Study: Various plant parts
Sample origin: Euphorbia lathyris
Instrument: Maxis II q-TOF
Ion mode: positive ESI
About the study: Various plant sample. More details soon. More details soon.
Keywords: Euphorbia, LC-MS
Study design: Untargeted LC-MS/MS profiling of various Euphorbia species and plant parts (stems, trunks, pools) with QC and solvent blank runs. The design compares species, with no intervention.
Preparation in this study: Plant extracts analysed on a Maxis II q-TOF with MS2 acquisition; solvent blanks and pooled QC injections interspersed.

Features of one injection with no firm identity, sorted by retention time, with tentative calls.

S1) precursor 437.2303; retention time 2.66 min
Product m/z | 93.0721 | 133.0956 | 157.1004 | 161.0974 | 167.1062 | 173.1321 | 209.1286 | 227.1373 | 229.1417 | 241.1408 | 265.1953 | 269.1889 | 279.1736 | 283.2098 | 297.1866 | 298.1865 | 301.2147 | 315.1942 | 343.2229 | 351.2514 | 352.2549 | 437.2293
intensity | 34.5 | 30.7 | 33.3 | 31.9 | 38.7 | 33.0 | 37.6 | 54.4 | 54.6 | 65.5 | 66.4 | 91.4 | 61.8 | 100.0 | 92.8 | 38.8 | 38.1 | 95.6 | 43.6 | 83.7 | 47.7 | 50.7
Ion formula probably C27H33O5+.

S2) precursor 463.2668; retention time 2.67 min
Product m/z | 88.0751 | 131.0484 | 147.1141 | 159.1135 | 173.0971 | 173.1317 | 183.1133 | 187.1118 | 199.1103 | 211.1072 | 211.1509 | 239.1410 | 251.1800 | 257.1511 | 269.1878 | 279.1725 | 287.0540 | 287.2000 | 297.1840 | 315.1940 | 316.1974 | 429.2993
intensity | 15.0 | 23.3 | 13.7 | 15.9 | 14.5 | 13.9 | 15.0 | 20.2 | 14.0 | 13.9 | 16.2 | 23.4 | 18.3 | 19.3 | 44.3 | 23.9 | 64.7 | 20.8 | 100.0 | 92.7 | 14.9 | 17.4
assignment | - | C9H7O+ | - | - | - | C13H17+ | - | C13H15O+ | C14H15O+ | - | - | C17H19O+ | - | C17H21O2+ | C19H25O+ | - | - | C19H27O2+ | C20H25O2+ | C20H27O3+ | - | -
Ion formula probably C26H39O7+.

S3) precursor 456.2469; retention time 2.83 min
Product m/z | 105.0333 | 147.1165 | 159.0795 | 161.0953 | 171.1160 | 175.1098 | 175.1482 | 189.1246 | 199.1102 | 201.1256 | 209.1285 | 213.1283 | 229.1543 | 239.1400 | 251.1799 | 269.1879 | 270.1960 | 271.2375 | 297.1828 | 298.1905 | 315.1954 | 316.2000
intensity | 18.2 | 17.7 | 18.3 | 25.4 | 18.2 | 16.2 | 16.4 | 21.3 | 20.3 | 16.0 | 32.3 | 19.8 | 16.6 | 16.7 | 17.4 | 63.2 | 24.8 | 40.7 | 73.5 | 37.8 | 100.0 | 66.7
Candidate ion formulas, none certain: C25H34N3O5+ (92% of fragment height). Fragments with one fitting formula: 171.1160 C13H15+, 147.1165 C11H15+.

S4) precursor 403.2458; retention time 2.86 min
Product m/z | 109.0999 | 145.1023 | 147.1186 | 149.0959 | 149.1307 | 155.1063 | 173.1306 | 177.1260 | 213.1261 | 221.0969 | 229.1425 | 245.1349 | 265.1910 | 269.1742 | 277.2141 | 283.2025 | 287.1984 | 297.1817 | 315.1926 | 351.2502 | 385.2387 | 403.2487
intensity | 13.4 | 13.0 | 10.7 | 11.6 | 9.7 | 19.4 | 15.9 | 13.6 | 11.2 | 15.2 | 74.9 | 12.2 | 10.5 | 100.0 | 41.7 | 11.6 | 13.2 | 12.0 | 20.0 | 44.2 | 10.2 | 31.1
assignment | C8H13+ | - | - | C10H13O+ | - | C9H15O2+ | C13H17+ | C12H17O+ | C15H17O+ | - | C12H21O4+ | - | - | C15H25O4+ | C18H29O2+ | C20H27O+ | C19H27O2+ | C20H25O2+ | C20H27O3+ | - | - | C24H35O5+ precursor
Ion formula probably C24H35O5+.

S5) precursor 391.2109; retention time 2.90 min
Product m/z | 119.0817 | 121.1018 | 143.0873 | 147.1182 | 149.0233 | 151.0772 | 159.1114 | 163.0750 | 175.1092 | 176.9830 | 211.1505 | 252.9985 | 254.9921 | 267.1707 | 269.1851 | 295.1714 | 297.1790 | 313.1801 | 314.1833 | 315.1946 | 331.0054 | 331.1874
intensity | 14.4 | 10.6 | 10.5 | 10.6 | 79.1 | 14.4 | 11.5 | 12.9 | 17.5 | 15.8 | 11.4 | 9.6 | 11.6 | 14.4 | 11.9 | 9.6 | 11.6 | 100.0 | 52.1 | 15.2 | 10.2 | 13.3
Ion formula probably C22H31O6+. This scan alone may not settle the call.

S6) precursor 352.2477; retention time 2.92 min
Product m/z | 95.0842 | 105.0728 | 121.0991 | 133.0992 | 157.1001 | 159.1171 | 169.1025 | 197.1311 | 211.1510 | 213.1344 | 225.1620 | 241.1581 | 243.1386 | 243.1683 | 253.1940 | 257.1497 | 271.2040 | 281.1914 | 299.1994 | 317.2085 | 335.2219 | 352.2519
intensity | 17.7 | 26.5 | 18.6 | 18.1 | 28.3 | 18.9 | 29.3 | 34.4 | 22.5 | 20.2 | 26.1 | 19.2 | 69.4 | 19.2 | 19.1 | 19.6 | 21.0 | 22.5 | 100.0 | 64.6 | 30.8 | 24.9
Ion formula probably C20H34NO4+.

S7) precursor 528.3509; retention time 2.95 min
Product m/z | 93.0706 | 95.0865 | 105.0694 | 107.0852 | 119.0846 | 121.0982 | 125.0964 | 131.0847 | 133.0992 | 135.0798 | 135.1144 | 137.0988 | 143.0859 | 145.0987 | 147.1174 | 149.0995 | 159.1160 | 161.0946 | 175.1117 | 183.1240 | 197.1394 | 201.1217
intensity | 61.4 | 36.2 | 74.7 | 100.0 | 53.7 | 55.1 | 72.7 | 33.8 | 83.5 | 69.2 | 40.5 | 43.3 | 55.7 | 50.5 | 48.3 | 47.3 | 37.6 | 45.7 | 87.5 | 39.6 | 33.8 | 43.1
Fragments with one fitting formula: 159.1160 C12H15+, 131.0847 C10H11+, 125.0964 C8H13O+, 119.0846 C9H11+, 107.0852 C8H11+, 105.0694 C8H9+.

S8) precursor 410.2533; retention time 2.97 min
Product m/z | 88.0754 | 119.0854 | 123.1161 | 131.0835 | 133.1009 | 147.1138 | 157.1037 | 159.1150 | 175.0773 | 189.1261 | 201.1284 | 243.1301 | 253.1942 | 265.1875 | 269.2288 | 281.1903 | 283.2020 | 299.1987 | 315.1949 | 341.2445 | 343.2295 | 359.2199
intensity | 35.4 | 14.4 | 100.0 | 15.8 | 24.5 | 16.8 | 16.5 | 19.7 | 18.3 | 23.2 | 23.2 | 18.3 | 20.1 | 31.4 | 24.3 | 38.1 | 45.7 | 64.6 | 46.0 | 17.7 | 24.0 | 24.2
Fragments with one fitting formula: 123.1161 C9H15+, 119.0854 C9H11+, 88.0754 C4H10NO+.

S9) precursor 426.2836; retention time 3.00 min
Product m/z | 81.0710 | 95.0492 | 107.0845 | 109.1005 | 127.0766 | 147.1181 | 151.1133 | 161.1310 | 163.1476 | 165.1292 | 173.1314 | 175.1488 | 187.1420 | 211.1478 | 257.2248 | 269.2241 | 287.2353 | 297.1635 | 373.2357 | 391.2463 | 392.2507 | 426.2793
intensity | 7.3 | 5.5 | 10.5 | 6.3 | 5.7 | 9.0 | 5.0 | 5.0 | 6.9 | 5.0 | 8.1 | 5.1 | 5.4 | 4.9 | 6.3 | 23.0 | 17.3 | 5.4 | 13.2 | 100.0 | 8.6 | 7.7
assignment | - | C6H7O+ | C8H11+ | C8H13+ | - | - | - | - | C12H19+ | - | C13H17+ | - | - | C16H19+ | C19H29+ | C20H29+ | C20H31O+ | - | C23H33O4+ | C23H35O5+ | - | C23H40NO6+ precursor
Ion formula probably C23H40NO6+.

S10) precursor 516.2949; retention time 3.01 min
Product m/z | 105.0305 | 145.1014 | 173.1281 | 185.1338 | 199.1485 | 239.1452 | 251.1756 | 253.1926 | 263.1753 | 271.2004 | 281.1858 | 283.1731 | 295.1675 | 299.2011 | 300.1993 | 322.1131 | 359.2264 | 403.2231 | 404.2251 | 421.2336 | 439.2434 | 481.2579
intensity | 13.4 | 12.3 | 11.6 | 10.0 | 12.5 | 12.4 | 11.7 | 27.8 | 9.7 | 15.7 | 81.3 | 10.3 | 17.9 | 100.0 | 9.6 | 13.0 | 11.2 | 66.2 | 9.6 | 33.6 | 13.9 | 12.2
Ion formula C29H42NO7+; adduct and structure open. This scan alone may not settle the call.

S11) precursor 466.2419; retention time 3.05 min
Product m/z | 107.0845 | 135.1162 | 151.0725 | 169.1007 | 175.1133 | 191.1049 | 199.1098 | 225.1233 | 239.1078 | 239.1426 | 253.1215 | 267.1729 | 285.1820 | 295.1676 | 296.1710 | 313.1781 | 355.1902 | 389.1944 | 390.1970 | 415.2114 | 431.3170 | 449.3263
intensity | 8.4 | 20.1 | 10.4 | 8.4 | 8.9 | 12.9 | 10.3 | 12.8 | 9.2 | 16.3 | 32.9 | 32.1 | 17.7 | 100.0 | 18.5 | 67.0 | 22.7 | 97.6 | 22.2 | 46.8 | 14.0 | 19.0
assignment | C8H11+ | C10H15+ | - | C13H13+ | - | C12H15O2+ | C14H15O+ | - | - | C17H19O+ | C17H17O2+ | C19H23O+ | C19H25O2+ | - | - | C20H25O3+ | C22H27O4+ | C22H29O6+ | - | - | - | -
Ion C24H36NO8+, likely [M+NH4]+ of C24H32O8; structure open.

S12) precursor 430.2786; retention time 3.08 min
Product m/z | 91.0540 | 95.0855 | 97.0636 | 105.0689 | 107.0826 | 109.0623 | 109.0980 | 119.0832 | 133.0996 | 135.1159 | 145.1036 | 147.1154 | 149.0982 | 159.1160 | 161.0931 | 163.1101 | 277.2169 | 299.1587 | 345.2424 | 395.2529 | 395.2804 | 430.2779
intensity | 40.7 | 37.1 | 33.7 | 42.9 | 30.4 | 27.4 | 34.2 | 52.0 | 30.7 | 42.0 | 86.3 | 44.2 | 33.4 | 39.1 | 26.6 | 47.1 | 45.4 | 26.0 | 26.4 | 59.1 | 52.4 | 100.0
Ion formula probably C22H40NO7+. Another ion of the same compound would help confirm this.

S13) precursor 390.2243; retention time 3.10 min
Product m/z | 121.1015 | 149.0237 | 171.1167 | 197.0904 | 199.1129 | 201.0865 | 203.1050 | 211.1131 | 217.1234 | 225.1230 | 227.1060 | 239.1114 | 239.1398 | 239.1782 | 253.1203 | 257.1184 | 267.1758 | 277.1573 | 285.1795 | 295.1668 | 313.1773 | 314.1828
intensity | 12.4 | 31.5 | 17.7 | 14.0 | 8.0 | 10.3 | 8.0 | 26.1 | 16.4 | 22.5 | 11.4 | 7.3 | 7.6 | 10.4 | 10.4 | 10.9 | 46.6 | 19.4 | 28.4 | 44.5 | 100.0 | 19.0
assignment | - | - | C13H15+ | - | - | - | C13H15O2+ | - | - | - | C15H15O2+ | - | - | C18H23+ | - | C19H15N+• | - | C20H21O+ | - | C20H23O2+ | C20H25O3+ | -
Ion formula probably C22H32NO5+.

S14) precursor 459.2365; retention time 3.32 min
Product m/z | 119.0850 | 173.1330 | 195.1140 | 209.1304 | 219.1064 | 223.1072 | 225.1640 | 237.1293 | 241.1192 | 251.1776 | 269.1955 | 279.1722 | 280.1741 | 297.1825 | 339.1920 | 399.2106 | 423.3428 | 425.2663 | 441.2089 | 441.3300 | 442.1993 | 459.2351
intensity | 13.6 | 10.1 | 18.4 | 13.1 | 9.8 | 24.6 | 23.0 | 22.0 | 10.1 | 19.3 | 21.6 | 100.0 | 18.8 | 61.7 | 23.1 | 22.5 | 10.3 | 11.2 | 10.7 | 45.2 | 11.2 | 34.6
Precursor loses C6H10O5 to 297.1825, C6H12O6 to 279.1722. Fragments with one fitting formula: 119.0850 C9H11+.

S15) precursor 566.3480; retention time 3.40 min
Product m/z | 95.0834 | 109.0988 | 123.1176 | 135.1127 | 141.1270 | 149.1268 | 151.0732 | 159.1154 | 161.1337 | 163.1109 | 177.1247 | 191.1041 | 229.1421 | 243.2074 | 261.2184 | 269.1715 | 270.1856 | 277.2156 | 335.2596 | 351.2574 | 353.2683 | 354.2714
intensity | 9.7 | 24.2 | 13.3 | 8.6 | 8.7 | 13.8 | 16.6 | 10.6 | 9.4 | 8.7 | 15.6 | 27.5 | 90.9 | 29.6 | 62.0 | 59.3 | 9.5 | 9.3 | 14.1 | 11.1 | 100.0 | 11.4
Fragments with one fitting formula: 159.1154 C12H15+, 141.1270 C9H17O+.
